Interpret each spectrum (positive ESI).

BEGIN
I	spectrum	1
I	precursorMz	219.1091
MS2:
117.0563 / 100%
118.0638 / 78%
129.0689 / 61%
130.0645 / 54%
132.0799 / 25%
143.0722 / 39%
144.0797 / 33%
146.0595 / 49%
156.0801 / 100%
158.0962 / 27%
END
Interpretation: C12H15N2O2+; most likely C12H14N2O2 as [M+H]+. No structure assigned. Confidence 0.72. It comes off at 2.5 min.
Peak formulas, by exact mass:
118.0638 C8H8N+
129.0689 C10H9+
130.0645 C9H8N+
132.0799 C9H10N+
144.0797 C10H10N+
146.0595 C9H8NO+
156.0801 C11H10N+
158.0962 C11H12N+

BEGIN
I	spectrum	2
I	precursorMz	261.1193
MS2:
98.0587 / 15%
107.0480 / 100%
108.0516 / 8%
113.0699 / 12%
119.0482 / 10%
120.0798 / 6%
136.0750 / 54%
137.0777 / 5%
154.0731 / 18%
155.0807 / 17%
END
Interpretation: Likely cyclo(tyrosyl-prolyl), O=C1NC(Cc2ccc(O)cc2)C(=O)N2CCCC12 or a close isomer (C14H16N2O3, [M+H]+). Likely class: Carboxylic acids and derivatives. Confidence 0.87. It comes off at 2.1 min.
Peak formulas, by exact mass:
98.0587 C5H8NO+
107.0480 C7H7O+
113.0699 C5H9N2O+
119.0482 C8H7O+
120.0798 C8H10N+
136.0750 C8H10NO+
155.0807 C7H11N2O2+
Possible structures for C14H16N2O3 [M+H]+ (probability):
0.87 cyclo(tyrosyl-prolyl), O=C1NC(Cc2ccc(O)cc2)C(=O)N2CCCC12
0.04 O=C1NC2CCCN(C2=O)C1Cc1ccc(O)cc1
0.09 something else

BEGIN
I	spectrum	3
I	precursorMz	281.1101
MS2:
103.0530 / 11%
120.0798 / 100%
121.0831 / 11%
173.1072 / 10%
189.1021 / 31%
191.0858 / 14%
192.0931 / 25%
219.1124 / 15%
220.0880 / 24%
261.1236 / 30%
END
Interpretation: C13H17N2O5+; most likely C13H16N2O5 as [M+H]+. No structure assigned. This scan alone may not settle the call. Confidence 0.89. It comes off at 1.9 min.
Peak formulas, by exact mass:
103.0530 C8H7+
120.0798 C8H10N+
173.1072 C11H13N2+
189.1021 C11H13N2O+
219.1124 C12H15N2O2+
Possible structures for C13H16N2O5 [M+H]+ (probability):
0.43 beta-aspartyl-phenylalanine, NC(CC(=O)NC(Cc1ccccc1)C(=O)O)C(=O)O
0.05 Asp-Phe, NC(CC(=O)O)C(=O)NC(Cc1ccccc1)C(=O)O
0.52 something else

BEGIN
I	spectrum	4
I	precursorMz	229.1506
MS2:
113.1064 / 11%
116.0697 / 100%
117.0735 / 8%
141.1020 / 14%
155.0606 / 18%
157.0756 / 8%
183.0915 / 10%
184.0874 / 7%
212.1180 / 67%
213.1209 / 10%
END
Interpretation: No confident formula. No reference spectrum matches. It comes off at 1.9 min.

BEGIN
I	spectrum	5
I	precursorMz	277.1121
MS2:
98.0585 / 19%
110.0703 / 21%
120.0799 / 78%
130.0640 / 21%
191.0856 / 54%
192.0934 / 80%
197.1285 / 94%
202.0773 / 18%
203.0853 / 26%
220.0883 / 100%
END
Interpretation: No confident formula. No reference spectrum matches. It comes off at 2.2 min.

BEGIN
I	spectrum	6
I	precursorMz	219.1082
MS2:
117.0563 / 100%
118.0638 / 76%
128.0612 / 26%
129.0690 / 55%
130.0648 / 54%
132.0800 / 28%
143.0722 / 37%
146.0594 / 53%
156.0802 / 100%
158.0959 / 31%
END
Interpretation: C12H15N2O2+; most likely C12H14N2O2 as [M+H]+. No structure assigned. Confidence 0.72. It comes off at 2.2 min.
Peak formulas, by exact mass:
118.0638 C8H8N+
129.0690 C10H9+
130.0648 C9H8N+
132.0800 C9H10N+
146.0594 C9H8NO+
156.0802 C11H10N+
158.0959 C11H12N+

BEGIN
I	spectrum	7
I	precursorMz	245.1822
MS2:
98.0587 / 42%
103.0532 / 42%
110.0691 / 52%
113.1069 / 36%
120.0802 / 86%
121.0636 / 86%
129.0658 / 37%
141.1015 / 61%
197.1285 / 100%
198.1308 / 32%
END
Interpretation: Tentative formulas, best first: C12H25N2O3+ 0.11. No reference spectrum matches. It comes off at 1.9 min.

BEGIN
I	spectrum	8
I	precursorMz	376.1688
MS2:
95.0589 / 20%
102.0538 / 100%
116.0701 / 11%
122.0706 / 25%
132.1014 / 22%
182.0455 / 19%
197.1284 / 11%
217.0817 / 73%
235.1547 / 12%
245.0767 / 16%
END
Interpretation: C15H26N3O8+; most likely C15H25N3O8 as [M+H]+. No structure assigned. Likely class: Polypeptides. Confidence 0.97. It comes off at 2.0 min.
Peak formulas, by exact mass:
95.0589 C5H7N2+
102.0538 C4H8NO2+
116.0701 C5H10NO2+
122.0706 C6H8N3+
132.1014 C6H14NO2+
182.0455 C8H8NO4+
197.1284 C10H17N2O2+
217.0817 C8H13N2O5+
Possible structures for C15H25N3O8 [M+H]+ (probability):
0.07 Asp-Glu-Ile, CCC(C)C(NC(=O)C(CCC(=O)O)NC(=O)C(N)CC(=O)O)C(=O)O
0.06 Asp-Glu-Leu, CC(C)CC(NC(=O)C(CCC(=O)O)NC(=O)C(N)CC(=O)O)C(=O)O
0.87 something else

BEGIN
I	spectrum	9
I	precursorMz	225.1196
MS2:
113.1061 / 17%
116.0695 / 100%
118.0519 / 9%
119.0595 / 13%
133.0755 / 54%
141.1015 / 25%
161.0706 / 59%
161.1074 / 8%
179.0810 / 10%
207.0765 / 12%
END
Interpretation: Best ion formula, uncertain: C11H17N2O3+. This scan alone may not settle the call. Confidence 0.65. It comes off at 2.0 min.
Peak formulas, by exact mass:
113.1061 C6H13N2+
116.0695 C5H10NO2+
119.0595 C7H7N2+
133.0755 C8H9N2+
141.1015 C7H13N2O+
161.0706 C9H9N2O+
161.1074 C10H13N2+
179.0810 C9H11N2O2+

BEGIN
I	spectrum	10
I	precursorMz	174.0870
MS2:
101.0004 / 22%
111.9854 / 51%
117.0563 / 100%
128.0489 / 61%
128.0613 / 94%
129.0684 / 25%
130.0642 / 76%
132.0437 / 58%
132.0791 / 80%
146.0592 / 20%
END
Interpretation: Best ion formula, uncertain: C9H13NNaO+. This ion alone may not settle the call. It comes off at 2.4 min.

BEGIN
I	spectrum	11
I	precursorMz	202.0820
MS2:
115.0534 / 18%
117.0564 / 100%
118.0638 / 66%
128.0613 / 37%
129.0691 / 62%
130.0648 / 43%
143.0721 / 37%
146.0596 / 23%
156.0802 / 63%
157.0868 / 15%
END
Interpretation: C12H12NO2+; most likely C12H11NO2 as [M+H]+. No structure assigned. Confidence 0.80. It comes off at 2.5 min.
Peak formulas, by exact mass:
115.0534 C9H7+
118.0638 C8H8N+
129.0691 C10H9+
130.0648 C9H8N+
146.0596 C9H8NO+
156.0802 C11H10N+

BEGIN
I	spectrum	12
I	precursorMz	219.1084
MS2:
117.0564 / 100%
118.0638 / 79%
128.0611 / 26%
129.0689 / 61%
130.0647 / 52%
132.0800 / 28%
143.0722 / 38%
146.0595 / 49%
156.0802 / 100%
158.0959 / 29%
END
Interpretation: C12H15N2O2+; most likely C12H14N2O2 as [M+H]+. No structure assigned. Confidence 0.72. It comes off at 2.3 min.
Peak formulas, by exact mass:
118.0638 C8H8N+
129.0689 C10H9+
130.0647 C9H8N+
132.0800 C9H10N+
146.0595 C9H8NO+
156.0802 C11H10N+
158.0959 C11H12N+

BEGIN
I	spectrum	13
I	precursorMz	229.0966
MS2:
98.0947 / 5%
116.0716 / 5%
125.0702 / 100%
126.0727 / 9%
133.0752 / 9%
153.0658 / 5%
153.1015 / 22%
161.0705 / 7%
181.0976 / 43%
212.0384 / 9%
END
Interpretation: C10H17N2O2S+; most likely C10H16N2O2S as [M+H]+. No structure assigned. This scan alone may not settle the call. Confidence 0.70. It comes off at 2.7 min.
Peak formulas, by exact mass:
98.0947 C6H12N+
116.0716 C5H10NO2+
125.0702 C6H9N2O+
133.0752 C8H9N2+
153.0658 C7H9N2O2+
153.1015 C8H13N2O+
161.0705 C9H9N2O+
181.0976 C9H13N2O2+
Possible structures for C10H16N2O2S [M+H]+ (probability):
0.33 cyclo(methionylpropyl), CSCCC1NC(=O)C2CCCN2C1=O
0.67 something else

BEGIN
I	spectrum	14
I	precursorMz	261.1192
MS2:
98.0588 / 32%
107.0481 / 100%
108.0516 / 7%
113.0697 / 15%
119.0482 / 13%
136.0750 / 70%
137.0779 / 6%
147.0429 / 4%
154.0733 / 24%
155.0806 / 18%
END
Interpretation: Likely cyclo(tyrosyl-prolyl), O=C1NC(Cc2ccc(O)cc2)C(=O)N2CCCC12 or a close isomer (C14H16N2O3, [M+H]+). Likely class: Carboxylic acids and derivatives. Confidence 0.87. It comes off at 2.3 min.
Peak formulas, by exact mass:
98.0588 C5H8NO+
107.0481 C7H7O+
113.0697 C5H9N2O+
119.0482 C8H7O+
136.0750 C8H10NO+
147.0429 C9H7O2+
155.0806 C7H11N2O2+
Possible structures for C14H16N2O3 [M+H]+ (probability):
0.87 cyclo(tyrosyl-prolyl), O=C1NC(Cc2ccc(O)cc2)C(=O)N2CCCC12
0.04 O=C1NC2CCCN(C2=O)C1Cc1ccc(O)cc1
0.09 something else

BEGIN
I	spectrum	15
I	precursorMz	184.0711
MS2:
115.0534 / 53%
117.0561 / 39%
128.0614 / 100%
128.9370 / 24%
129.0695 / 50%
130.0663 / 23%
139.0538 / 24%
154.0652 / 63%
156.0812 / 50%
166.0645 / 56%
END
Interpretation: No confident formula. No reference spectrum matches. It comes off at 2.3 min.

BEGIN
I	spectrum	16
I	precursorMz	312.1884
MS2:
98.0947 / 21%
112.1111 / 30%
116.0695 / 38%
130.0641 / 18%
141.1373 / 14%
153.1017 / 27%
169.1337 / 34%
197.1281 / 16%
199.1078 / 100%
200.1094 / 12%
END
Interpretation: Fragments with one fitting formula: 141.1373 C8H17N2+, 116.0695 C5H10NO2+, 112.1111 C7H14N+, 98.0947 C6H12N+. Tentative formulas, best first: C15H26N3O4+ 0.24. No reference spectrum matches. It comes off at 2.1 min.

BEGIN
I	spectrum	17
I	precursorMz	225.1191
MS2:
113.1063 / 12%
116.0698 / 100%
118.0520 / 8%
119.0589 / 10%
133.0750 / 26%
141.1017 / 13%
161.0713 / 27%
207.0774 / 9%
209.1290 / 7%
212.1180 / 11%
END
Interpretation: Best ion formula, uncertain: C11H17N2O3+. This scan alone may not settle the call. Confidence 0.70. It comes off at 1.9 min.
Peak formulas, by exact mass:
113.1063 C6H13N2+
116.0698 C5H10NO2+
119.0589 C7H7N2+
133.0750 C8H9N2+
141.1017 C7H13N2O+
161.0713 C9H9N2O+

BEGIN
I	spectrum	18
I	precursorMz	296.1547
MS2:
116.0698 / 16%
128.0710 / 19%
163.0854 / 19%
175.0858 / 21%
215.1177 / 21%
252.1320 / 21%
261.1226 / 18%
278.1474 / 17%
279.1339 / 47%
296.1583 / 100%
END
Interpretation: Best ion formula, uncertain: C14H22N3O4+. Confidence 0.61. It comes off at 2.1 min.
Peak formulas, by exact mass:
116.0698 C5H10NO2+
128.0710 C6H10NO2+
163.0854 C9H11N2O+
175.0858 C10H11N2O+
215.1177 C13H15N2O+
252.1320 C12H18N3O3+
261.1226 C14H17N2O3+
278.1474 C14H20N3O3+
279.1339 C14H19N2O4+
296.1583 C14H22N3O4+ (precursor)

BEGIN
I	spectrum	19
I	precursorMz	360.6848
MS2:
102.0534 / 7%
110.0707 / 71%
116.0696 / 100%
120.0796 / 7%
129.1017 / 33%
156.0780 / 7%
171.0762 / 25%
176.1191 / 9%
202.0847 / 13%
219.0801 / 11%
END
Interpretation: Fragments with one fitting formula: 116.0696 C5H10NO2+, 102.0534 C4H8NO2+. No confident formula. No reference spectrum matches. It comes off at 2.7 min.

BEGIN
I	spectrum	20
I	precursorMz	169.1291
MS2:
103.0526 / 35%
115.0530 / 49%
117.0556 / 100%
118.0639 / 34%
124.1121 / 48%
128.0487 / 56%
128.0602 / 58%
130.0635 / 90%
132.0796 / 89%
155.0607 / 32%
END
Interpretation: No confident formula. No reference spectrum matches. It comes off at 2.6 min.

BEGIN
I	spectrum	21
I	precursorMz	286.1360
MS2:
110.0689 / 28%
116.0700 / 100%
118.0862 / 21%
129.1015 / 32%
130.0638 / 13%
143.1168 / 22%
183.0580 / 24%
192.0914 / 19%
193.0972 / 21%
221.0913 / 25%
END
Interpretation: Fragments with one fitting formula: 118.0862 C5H12NO2+, 116.0700 C5H10NO2+. No confident formula. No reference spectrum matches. It comes off at 2.2 min.

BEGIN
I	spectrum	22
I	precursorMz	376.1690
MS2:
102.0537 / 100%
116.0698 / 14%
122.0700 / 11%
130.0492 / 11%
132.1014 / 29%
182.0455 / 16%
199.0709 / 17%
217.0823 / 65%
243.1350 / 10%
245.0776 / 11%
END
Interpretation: C15H26N3O8+; most likely C15H25N3O8 as [M+H]+. No structure assigned. Confidence 0.97. It comes off at 1.8 min.
Peak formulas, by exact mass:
102.0537 C4H8NO2+
116.0698 C5H10NO2+
122.0700 C6H8N3+
130.0492 C5H8NO3+
132.1014 C6H14NO2+
182.0455 C8H8NO4+
199.0709 C8H11N2O4+
Possible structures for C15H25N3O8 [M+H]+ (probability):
0.07 Asp-Glu-Ile, CCC(C)C(NC(=O)C(CCC(=O)O)NC(=O)C(N)CC(=O)O)C(=O)O
0.06 Asp-Glu-Leu, CC(C)CC(NC(=O)C(CCC(=O)O)NC(=O)C(N)CC(=O)O)C(=O)O
0.87 something else

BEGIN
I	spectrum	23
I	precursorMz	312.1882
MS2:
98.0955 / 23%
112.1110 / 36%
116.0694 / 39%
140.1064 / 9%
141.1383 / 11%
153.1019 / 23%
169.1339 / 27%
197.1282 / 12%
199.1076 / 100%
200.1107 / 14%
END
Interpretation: Fragments with one fitting formula: 141.1383 C8H17N2+, 116.0694 C5H10NO2+, 112.1110 C7H14N+, 98.0955 C6H12N+. Tentative formulas, best first: C15H26N3O4+ 0.13. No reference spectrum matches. It comes off at 2.4 min.

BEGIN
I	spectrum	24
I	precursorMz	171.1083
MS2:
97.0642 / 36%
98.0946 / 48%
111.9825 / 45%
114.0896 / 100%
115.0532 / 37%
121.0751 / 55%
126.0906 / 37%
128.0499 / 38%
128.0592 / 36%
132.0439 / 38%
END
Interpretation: No confident formula. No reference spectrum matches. It comes off at 1.9 min.

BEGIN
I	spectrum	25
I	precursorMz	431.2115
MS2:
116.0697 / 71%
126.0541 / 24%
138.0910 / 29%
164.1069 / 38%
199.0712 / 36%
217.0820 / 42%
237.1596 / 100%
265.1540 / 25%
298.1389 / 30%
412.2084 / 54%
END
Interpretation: Best ion formula, uncertain: C18H31N4O8+. This scan alone may not settle the call. Confidence 0.64. It comes off at 2.0 min.
Peak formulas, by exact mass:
116.0697 C5H10NO2+
126.0541 C6H8NO2+
138.0910 C8H12NO+
164.1069 C10H14NO+
199.0712 C8H11N2O4+
217.0820 C8H13N2O5+
265.1540 C14H21N2O3+
298.1389 C13H20N3O5+
Possible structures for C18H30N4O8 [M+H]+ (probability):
0.12 CC(C)C(NC(=O)C(CCC(=O)O)NC(=O)C1CCCN1C(=O)C(N)CO)C(=O)O (in silico)
0.88 something else

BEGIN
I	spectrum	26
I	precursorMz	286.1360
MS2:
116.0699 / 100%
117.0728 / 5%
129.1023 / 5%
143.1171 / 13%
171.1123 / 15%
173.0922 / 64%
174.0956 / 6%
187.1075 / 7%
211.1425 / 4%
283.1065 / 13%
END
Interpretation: Best ion formula, uncertain: C15H21NNaO3+. Confidence 0.65. It comes off at 2.0 min.
Peak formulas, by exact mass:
116.0699 C5H10NO2+
173.0922 C10H14NaO+
187.1075 C11H16NaO+

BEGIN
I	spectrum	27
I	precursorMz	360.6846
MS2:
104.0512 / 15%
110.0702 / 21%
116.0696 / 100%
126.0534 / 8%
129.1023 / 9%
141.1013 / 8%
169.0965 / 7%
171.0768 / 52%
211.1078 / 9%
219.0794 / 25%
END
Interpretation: Fragments with one fitting formula: 116.0696 C5H10NO2+. No confident formula. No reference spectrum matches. It comes off at 2.5 min.

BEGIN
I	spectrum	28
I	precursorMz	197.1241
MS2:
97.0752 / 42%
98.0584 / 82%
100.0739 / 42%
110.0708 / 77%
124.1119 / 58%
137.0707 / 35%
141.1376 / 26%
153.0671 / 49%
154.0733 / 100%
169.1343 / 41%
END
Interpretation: Fragments with one fitting formula: 141.1376 C8H17N2+, 124.1119 C8H14N+. No confident formula. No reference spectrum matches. It comes off at 2.0 min.

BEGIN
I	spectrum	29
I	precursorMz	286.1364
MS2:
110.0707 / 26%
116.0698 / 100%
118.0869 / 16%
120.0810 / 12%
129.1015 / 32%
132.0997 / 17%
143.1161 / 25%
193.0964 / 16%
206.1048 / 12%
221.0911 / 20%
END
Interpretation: Fragments with one fitting formula: 118.0869 C5H12NO2+, 116.0698 C5H10NO2+. Tentative formulas, best first: C12H20N3O5+ 0.10. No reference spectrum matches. It comes off at 2.2 min.

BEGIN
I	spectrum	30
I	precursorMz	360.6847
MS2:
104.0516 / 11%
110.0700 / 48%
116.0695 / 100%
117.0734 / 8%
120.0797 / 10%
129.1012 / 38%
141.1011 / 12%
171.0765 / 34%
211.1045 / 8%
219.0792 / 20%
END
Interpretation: Fragments with one fitting formula: 116.0695 C5H10NO2+. No confident formula. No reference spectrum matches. It comes off at 2.6 min.

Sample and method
Organism or sample type: Photorhabdus or Xenorhabdus
Acquired on: impact
Preparation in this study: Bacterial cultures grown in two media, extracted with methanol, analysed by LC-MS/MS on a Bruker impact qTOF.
Sample metadata: material: bacterial culture extract; method: Bruker impact qTOF LC-MS/MS; extract: methanol
Data set: PhotoXeno Thai screen
Accession: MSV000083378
